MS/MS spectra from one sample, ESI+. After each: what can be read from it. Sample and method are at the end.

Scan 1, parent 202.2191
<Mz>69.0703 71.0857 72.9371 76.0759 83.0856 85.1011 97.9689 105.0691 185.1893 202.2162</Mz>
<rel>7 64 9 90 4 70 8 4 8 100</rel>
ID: Unknown. RT = 1161 s

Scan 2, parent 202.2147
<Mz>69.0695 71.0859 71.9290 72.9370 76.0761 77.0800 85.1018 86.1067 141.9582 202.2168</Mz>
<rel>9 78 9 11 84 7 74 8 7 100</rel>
<annotation>"C5H9+ loss of C7H19NO" "C5H11+ loss of C7H17NO" "" "" "C3H10NO+ loss of C9H18" "" "C6H13+ loss of C6H15NO" "" "" "precursor"</annotation>
ID: Ion C12H28NO+, likely [M+H]+ of C12H27NO; structure open. RT = 1185 s

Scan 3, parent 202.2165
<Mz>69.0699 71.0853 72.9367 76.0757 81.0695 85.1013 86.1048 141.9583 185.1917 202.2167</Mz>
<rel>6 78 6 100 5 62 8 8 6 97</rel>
<annotation>"C5H9+ loss of C7H19NO" "C5H11+ loss of C7H17NO" "" "C3H10NO+ loss of C9H18" "C6H9+ loss of C6H19NO" "C6H13+ loss of C6H15NO" "" "" "" "precursor"</annotation>
ID: Ion C12H28NO+, likely [M+H]+ of C12H27NO; structure open. RT = 1174 s

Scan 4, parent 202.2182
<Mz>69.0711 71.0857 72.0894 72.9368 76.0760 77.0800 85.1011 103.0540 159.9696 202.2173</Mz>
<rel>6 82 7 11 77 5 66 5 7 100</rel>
<annotation>"" "C5H11+ loss of C7H17NO" "" "" "C3H10NO+ loss of C9H18" "" "C6H13+ loss of C6H15NO" "" "" "precursor"</annotation>
ID: Ion C12H28NO+, likely [M+H]+ of C12H27NO; structure open. RT = 1188 s

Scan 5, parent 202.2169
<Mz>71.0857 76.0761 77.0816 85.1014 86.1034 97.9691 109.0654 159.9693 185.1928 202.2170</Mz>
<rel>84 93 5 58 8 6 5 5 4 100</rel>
<annotation>"C5H11+ loss of C7H17NO" "C3H10NO+ loss of C9H18" "" "C6H13+ loss of C6H15NO" "" "" "" "" "" "precursor"</annotation>
ID: Ion C12H28NO+, likely [M+H]+ of C12H27NO; structure open. This scan alone may not settle the call. RT = 1164 s

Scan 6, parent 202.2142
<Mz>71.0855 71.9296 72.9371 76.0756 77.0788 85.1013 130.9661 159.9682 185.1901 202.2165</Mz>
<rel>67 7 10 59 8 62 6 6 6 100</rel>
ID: Unassigned. RT = 1186 s

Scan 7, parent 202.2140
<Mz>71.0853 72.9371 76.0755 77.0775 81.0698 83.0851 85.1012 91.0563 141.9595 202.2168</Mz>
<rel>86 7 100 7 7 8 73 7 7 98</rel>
<annotation>"C5H11+ loss of C7H17NO" "" "C3H10NO+ loss of C9H18" "" "C6H9+ loss of C6H19NO" "C6H11+ loss of C6H17NO" "C6H13+ loss of C6H15NO" "" "" "precursor"</annotation>
ID: Ion C12H28NO+, likely [M+H]+ of C12H27NO; structure open. RT = 1181 s

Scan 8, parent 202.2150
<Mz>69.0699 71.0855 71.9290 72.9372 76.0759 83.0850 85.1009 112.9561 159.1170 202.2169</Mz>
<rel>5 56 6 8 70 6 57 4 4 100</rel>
<annotation>"C5H9+ loss of C7H19NO" "C5H11+ loss of C7H17NO" "" "" "C3H10NO+ loss of C9H18" "C6H11+ loss of C6H17NO" "C6H13+ loss of C6H15NO" "" "" "precursor"</annotation>
ID: Ion C12H28NO+, likely [M+H]+ of C12H27NO; structure open. RT = 1171 s

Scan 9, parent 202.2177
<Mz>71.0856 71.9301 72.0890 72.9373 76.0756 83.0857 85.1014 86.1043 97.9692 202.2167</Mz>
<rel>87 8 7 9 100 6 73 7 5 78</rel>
<annotation>"C5H11+ loss of C7H17NO" "" "" "" "C3H10NO+ loss of C9H18" "C6H11+ loss of C6H17NO" "C6H13+ loss of C6H15NO" "" "" "precursor"</annotation>
ID: Ion C12H28NO+, likely [M+H]+ of C12H27NO; structure open. RT = 1160 s

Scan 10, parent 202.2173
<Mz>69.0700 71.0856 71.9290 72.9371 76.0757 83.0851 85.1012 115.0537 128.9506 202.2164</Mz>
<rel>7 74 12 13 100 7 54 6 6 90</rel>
<annotation>"C5H9+ loss of C7H19NO" "C5H11+ loss of C7H17NO" "" "" "C3H10NO+ loss of C9H18" "C6H11+ loss of C6H17NO" "C6H13+ loss of C6H15NO" "" "" "precursor"</annotation>
ID: Ion C12H28NO+, likely [M+H]+ of C12H27NO; structure open. RT = 1182 s

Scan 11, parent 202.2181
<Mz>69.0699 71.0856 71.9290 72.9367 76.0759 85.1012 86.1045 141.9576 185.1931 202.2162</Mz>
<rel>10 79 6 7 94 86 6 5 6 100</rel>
<annotation>"C5H9+ loss of C7H19NO" "C5H11+ loss of C7H17NO" "" "" "C3H10NO+ loss of C9H18" "C6H13+ loss of C6H15NO" "" "" "" "precursor"</annotation>
ID: Ion C12H28NO+, likely [M+H]+ of C12H27NO; structure open. RT = 1159 s

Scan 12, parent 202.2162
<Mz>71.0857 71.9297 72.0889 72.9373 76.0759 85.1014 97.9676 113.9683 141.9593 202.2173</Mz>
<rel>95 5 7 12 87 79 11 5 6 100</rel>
<annotation>"C5H11+ loss of C7H17NO" "" "" "" "C3H10NO+ loss of C9H18" "C6H13+ loss of C6H15NO" "" "" "" "precursor"</annotation>
ID: Ion C12H28NO+, likely [M+H]+ of C12H27NO; structure open. RT = 1183 s

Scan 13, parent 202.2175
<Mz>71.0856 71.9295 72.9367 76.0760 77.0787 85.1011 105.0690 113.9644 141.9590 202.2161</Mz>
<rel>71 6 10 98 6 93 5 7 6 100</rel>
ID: Fragments with one fitting formula: 85.1011 C6H13+, 76.0760 C3H10NO+, 71.0856 C5H11+. RT = 1170 s

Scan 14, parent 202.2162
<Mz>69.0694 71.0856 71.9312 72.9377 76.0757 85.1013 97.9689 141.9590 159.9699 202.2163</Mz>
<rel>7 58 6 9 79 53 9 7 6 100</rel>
<annotation>"C5H9+ loss of C7H19NO" "C5H11+ loss of C7H17NO" "" "" "C3H10NO+ loss of C9H18" "C6H13+ loss of C6H15NO" "" "" "" "precursor"</annotation>
ID: Ion C12H28NO+, likely [M+H]+ of C12H27NO; structure open. RT = 1167 s

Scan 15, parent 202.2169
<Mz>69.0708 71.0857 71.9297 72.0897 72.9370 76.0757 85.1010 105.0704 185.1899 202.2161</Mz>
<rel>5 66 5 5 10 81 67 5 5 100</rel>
<annotation>"C5H9+ loss of C7H19NO" "C5H11+ loss of C7H17NO" "" "" "" "C3H10NO+ loss of C9H18" "C6H13+ loss of C6H15NO" "" "C12H25O+ loss of NH3" "precursor"</annotation>
ID: Ion C12H28NO+, likely [M+H]+ of C12H27NO; structure open. RT = 1168 s

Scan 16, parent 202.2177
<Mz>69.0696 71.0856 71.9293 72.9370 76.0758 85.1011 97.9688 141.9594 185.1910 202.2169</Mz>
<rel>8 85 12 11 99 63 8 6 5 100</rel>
<annotation>"C5H9+ loss of C7H19NO" "C5H11+ loss of C7H17NO" "" "" "C3H10NO+ loss of C9H18" "C6H13+ loss of C6H15NO" "" "" "C12H25O+ loss of NH3" "precursor"</annotation>
ID: Ion C12H28NO+, likely [M+H]+ of C12H27NO; structure open. RT = 1173 s

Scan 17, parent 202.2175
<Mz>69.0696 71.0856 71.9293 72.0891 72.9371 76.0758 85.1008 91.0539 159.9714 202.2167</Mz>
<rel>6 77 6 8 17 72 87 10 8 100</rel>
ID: Fragments with one fitting formula: 85.1008 C6H13+, 76.0758 C3H10NO+, 71.0856 C5H11+. RT = 1187 s

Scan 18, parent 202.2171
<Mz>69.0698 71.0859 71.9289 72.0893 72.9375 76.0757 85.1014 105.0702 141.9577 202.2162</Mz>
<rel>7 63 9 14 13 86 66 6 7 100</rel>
<annotation>"C5H9+ loss of C7H19NO" "C5H11+ loss of C7H17NO" "" "" "" "C3H10NO+ loss of C9H18" "C6H13+ loss of C6H15NO" "" "" "precursor"</annotation>
ID: Ion C12H28NO+, likely [M+H]+ of C12H27NO; structure open. RT = 1190 s

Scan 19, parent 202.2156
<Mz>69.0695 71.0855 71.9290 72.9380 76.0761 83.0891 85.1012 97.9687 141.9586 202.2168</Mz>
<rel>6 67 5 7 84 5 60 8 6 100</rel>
<annotation>"C5H9+ loss of C7H19NO" "C5H11+ loss of C7H17NO" "" "" "C3H10NO+ loss of C9H18" "" "C6H13+ loss of C6H15NO" "" "" "precursor"</annotation>
ID: Ion C12H28NO+, likely [M+H]+ of C12H27NO; structure open. This scan alone may not settle the call. RT = 1180 s

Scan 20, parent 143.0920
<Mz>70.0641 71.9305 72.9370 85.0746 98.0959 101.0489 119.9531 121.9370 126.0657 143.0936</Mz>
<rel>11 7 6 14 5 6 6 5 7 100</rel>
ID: Mass differences fit NH3 to 126.0657. Fragments with one fitting formula: 126.0657 C5H8N3O+, 98.0959 C6H12N+. RT = 1184 s

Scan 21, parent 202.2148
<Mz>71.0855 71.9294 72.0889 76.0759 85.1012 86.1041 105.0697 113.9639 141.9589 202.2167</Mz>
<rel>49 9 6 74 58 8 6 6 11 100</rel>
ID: Fragments with one fitting formula: 85.1012 C6H13+, 71.0855 C5H11+. RT = 1172 s

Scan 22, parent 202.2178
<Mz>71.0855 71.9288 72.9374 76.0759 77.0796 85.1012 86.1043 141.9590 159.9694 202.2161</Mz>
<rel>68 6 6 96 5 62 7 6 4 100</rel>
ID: Fragments with one fitting formula: 85.1012 C6H13+, 76.0759 C3H10NO+, 71.0855 C5H11+. RT = 1162 s

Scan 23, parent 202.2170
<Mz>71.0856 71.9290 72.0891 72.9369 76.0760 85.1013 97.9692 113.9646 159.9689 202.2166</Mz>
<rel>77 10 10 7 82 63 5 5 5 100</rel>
<annotation>"C5H11+ loss of C7H17NO" "" "" "" "C3H10NO+ loss of C9H18" "C6H13+ loss of C6H15NO" "" "" "" "precursor"</annotation>
ID: Ion C12H28NO+, likely [M+H]+ of C12H27NO; structure open. RT = 1177 s

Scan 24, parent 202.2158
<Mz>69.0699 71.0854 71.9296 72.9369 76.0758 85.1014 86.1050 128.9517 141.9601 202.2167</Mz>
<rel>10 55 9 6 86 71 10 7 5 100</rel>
<annotation>"C5H9+ loss of C7H19NO" "C5H11+ loss of C7H17NO" "" "" "C3H10NO+ loss of C9H18" "C6H13+ loss of C6H15NO" "" "" "" "precursor"</annotation>
ID: Ion C12H28NO+, likely [M+H]+ of C12H27NO; structure open. This scan alone may not settle the call. RT = 1175 s

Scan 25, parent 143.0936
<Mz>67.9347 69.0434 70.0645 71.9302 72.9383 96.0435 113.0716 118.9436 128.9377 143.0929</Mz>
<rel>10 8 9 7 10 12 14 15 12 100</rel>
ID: Fragments with one fitting formula: 113.0716 C5H9N2O+, 70.0645 C4H8N+. Commonly read as 70.0645 (proline immonium), though other structures fit. RT = 1189 s

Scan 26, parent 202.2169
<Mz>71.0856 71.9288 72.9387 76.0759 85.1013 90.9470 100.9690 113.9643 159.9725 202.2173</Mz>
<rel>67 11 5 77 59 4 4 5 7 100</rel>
<annotation>"C5H11+ loss of C7H17NO" "" "" "C3H10NO+ loss of C9H18" "C6H13+ loss of C6H15NO" "" "" "" "" "precursor"</annotation>
ID: Ion C12H28NO+, likely [M+H]+ of C12H27NO; structure open. This scan alone may not settle the call. RT = 1165 s

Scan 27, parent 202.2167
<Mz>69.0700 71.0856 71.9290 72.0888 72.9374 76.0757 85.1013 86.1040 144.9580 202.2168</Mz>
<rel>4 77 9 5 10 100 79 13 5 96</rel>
<annotation>"C5H9+ loss of C7H19NO" "C5H11+ loss of C7H17NO" "" "" "" "C3H10NO+ loss of C9H18" "C6H13+ loss of C6H15NO" "" "" "precursor"</annotation>
ID: Ion C12H28NO+, likely [M+H]+ of C12H27NO; structure open. RT = 1158 s

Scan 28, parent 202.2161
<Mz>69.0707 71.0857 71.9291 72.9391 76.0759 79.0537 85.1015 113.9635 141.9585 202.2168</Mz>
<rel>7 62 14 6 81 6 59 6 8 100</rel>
<annotation>"C5H9+ loss of C7H19NO" "C5H11+ loss of C7H17NO" "" "" "C3H10NO+ loss of C9H18" "" "C6H13+ loss of C6H15NO" "" "" "precursor"</annotation>
ID: Ion C12H28NO+, likely [M+H]+ of C12H27NO; structure open. RT = 1190 s

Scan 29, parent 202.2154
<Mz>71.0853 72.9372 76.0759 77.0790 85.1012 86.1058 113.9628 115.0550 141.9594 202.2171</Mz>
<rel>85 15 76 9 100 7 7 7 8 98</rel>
<annotation>"C5H11+ loss of C7H17NO" "" "C3H10NO+ loss of C9H18" "" "C6H13+ loss of C6H15NO" "" "" "" "" "precursor"</annotation>
ID: Ion C12H28NO+, likely [M+H]+ of C12H27NO; structure open. This scan alone may not settle the call. RT = 1185 s

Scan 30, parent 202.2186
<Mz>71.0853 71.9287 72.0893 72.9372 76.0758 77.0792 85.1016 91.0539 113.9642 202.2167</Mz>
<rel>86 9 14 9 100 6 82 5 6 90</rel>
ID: Fragments with one fitting formula: 85.1016 C6H13+, 76.0758 C3H10NO+. RT = 1166 s

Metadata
Organism: Talaromyces amestolkiae
Acquired on: impact II
Preparation in this study: Fungal extracts analyzed on a Bruker Impact II QTOF mass spectrometer.
Material: fungal extract
Data set: Set of Amazonian fungal strains part 3
